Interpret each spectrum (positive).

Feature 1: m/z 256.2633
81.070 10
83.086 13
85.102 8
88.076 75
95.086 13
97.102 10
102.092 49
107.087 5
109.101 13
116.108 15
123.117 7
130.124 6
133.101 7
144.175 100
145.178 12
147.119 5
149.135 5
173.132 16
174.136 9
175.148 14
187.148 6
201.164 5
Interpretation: Fragments with one fitting formula: 144.175 C9H22N+, 130.124 C7H16NO+, 116.108 C6H14NO+, 97.102 C7H13+, 88.076 C4H10NO+, 85.102 C6H13+, 83.086 C6H11+. Tentative formulas, best first: C16H34NO+, score 0.48. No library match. Eluted at 460 s.

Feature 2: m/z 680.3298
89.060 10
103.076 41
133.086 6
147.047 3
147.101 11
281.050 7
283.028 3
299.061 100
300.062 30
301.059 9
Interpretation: Likely siloxane background ion. Estimated probability 0.95. Eluted at 471 s.

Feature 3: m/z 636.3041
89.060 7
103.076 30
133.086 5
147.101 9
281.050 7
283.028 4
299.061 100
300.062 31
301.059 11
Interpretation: Likely siloxane background ion. Estimated probability 0.95. Eluted at 473 s.

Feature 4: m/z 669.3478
87.045 1 C4H7O2+
89.060 3 C4H9O2+
91.058 1
95.016 1
103.076 15 C5H11O2+
104.079 1
117.091 1
133.086 2
147.047 2
147.101 3 C7H15O3+
155.070 1
191.073 1
225.042 1
285.009 1
359.027 1
669.349 100 precursor
Interpretation: Tentative composition C29H58KO14+. Estimated probability 0.66. Eluted at 459 s.
Possible structures for C29H58O14 [M+K]+ (probability): COCCOCCOCCOCCOCCOCCOCCOCCOCCOCCOCCOCC(=O)OC(C)(C)C, p=0.07 | C=COCCOCCOCCOCCOCCOCCOCCOCCOCCOCCOCCOCCOCCOC, p=0.07 | COCCOCCOCCOCCOCCOCCOCCOCCOCCOCCOCCOCCOC(=O)C(C)C, p=0.03 | not listed, p=0.83

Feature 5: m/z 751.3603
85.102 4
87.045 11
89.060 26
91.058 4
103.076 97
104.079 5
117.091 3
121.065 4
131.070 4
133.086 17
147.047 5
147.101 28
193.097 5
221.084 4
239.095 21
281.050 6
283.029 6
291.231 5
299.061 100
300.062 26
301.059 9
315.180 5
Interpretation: Fragments with one fitting formula: 89.060 C4H9O2+, 87.045 C4H7O2+. Commonly read as 89.060 (polyethylene glycol unit), though other structures fit. Formula: undetermined. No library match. Eluted at 461 s.

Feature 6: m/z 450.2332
83.050 5 C5H7O+
89.060 5 C4H9O2+
103.076 7 C5H11O2+
111.044 12 C6H7O2+
127.075 4
129.055 3
155.070 100
156.074 11
173.081 23 C8H13O4+
217.107 16 C10H17O5+
389.180 9 C18H29O9+
433.206 78 C20H33O10+
434.210 23
Interpretation: Likely 1,4,7,14,17,20-hexaoxacyclohexacosane-8,13,21,26-tetrone, O=C1CCCCC(=O)OCCOCCOC(=O)CCCCC(=O)OCCOCCO1 (C20H32O10, [M+NH4]+). Likely class: Carboxylic acids and derivatives. Estimated probability 0.74. Eluted at 458 s.
Possible structures for C20H32O10 [M+NH4]+ (probability): 1,4,7,14,17,20-hexaoxacyclohexacosane-8,13,21,26-tetrone, O=C1CCCCC(=O)OCCOCCOC(=O)CCCCC(=O)OCCOCCO1, p=0.74 | not listed, p=0.26

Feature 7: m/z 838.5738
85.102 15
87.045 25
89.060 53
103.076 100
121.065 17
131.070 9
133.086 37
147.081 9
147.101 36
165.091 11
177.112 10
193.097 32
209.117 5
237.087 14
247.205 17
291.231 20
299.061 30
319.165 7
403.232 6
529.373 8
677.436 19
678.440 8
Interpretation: Fragments with one fitting formula: 89.060 C4H9O2+, 87.045 C4H7O2+, 85.102 C6H13+. Commonly read as 89.060 (polyethylene glycol unit), though other structures fit. Formula: undetermined. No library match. Eluted at 455 s.

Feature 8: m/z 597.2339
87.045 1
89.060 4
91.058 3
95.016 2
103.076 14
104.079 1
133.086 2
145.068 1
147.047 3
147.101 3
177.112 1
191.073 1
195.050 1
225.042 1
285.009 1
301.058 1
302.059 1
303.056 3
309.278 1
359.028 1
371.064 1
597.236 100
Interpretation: Fragments with one fitting formula: 89.060 C4H9O2+, 87.045 C4H7O2+. Commonly read as 89.060 (polyethylene glycol unit), though other structures fit. Formula: undetermined. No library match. Eluted at 474 s.

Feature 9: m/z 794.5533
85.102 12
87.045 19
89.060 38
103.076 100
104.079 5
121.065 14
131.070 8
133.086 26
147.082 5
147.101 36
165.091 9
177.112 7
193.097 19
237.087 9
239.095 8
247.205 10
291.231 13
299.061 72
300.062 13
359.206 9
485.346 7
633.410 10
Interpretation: Fragments with one fitting formula: 89.060 C4H9O2+, 87.045 C4H7O2+, 85.102 C6H13+. Commonly read as 89.060 (polyethylene glycol unit), though other structures fit. Formula: undetermined. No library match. Eluted at 457 s.

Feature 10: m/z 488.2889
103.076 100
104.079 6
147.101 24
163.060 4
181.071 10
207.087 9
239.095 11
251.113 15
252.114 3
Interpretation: Tentative formulas, best first: C24H42NO9+, score 0.17. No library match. Eluted at 474 s.

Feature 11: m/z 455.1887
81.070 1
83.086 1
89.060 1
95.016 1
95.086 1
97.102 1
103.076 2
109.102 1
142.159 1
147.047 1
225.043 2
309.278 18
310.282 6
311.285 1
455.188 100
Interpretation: Tentative composition C20H32NaO10+. This ion alone may not settle the call. Eluted at 466 s.

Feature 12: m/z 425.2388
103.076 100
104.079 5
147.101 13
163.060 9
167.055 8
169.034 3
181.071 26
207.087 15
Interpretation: Tentative formulas, best first: C19H37O10+, score 0.59. If right, neutral C19H36O10, [M+H]+. If C19H37O10+: peaks explained: 207.087 C8H15O6+, 181.071 C6H13O6+, 167.055 C5H11O6+, 163.060 C6H11O5+, 147.101 C7H15O3+, 103.076 C5H11O2+. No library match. Eluted at 468 s.

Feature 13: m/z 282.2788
81.070 35 C6H9+
83.086 56 C6H11+
85.102 13 C6H13+
93.070 17 C7H9+
95.086 43 C7H11+
97.065 16 C6H9O+
97.102 58 C7H13+
100.076 20 C5H10NO+
107.086 20 C8H11+
109.101 26 C8H13+
111.081 17 C7H11O+
111.117 29 C8H15+
114.092 21 C6H12NO+
121.101 32 C9H13+
123.117 14 C9H15+
125.096 12 C8H13O+
135.117 36 C10H15+
149.132 26 C11H17+
163.148 14
247.242 41 C18H31+
265.252 36 C18H33O+
282.279 100 precursor
Interpretation: A weak lead: FA 18:1 amide, C18H35NO, [M+H]+. Estimated probability 0.52. Eluted at 472 s.

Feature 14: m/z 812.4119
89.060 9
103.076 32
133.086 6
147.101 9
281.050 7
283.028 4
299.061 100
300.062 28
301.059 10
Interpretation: Likely siloxane background ion. Estimated probability 0.95. Eluted at 455 s.

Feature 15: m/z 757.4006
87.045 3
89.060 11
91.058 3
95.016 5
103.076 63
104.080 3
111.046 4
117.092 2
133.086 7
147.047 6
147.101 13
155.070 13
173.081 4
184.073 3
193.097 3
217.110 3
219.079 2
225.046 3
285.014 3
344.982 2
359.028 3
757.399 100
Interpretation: Fragments with one fitting formula: 111.046 C6H7O2+, 89.060 C4H9O2+. Commonly read as 89.060 (polyethylene glycol unit), though other structures fit. Formula: undetermined. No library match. Eluted at 457 s.

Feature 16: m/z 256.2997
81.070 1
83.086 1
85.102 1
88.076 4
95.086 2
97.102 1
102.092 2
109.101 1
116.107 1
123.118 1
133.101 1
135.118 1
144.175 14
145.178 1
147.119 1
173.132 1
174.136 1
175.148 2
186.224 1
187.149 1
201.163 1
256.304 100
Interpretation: Fragments with one fitting formula: 144.175 C9H22N+. Tentative formulas, best first: C17H38N+, score 0.30. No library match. Eluted at 462 s.

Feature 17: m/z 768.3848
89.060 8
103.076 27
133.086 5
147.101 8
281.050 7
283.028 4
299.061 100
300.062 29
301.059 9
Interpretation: Likely siloxane background ion. Estimated probability 0.95. Eluted at 458 s.

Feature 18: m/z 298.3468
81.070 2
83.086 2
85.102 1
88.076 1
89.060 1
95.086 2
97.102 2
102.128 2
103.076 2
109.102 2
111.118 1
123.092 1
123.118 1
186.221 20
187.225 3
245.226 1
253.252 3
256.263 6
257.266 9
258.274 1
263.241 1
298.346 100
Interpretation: Tentative composition C20H44N+. This scan alone may not settle the call. Eluted at 457 s.

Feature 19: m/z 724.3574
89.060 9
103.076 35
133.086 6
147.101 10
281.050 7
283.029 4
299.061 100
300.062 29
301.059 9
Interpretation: Likely siloxane background ion. Estimated probability 0.95. Eluted at 466 s.

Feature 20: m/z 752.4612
87.045 6 C4H7O2+
89.060 18 C4H9O2+
91.058 4
95.016 4
103.076 100 C5H11O2+
104.079 6
117.091 4 C6H13O2+
133.086 10
147.047 9
147.101 26 C7H15O3+
191.073 3
207.087 3
221.084 6
239.095 32 C15H13NO2+•
240.096 7
299.061 40 C9H15O11+
300.062 34
301.059 21
Interpretation: Tentative composition C33H70NO17+. This spectrum alone may not be enough to confirm it. Estimated probability 0.57. Eluted at 458 s.

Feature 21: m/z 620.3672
87.045 3
89.060 7 C4H9O2+
103.076 100 C5H11O2+
104.079 5
115.076 4
133.086 3
147.047 10
147.101 27 C7H15O3+
159.101 4 C8H15O3+
181.071 6 C6H13O6+
191.076 4
207.086 10 C8H15O6+
221.084 4
235.100 3
239.095 23 C15H13NO2+•
240.095 5
251.113 8 C10H19O7+
263.117 3
299.061 3
620.368 7 precursor
Interpretation: Tentative composition C30H54NO12+. This spectrum alone may not be enough to confirm it. Estimated probability 0.54. Eluted at 466 s.

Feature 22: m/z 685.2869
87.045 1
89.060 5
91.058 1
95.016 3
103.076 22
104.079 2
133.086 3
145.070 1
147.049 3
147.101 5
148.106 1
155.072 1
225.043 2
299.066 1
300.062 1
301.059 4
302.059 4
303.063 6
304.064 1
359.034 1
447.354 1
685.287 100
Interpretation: Fragments with one fitting formula: 89.060 C4H9O2+, 87.045 C4H7O2+. Commonly read as 89.060 (polyethylene glycol unit), though other structures fit. Formula: undetermined. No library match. Eluted at 467 s.

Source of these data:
Sample origin: Homo sapiens
MS platform: Q Exactive
Study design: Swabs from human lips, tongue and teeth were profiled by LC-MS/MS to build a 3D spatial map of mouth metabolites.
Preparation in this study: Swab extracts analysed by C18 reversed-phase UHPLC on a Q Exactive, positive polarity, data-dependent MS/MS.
Run details: material: mouth swab; method: C18 RP-UHPLC, Q Exactive, positive mode
Data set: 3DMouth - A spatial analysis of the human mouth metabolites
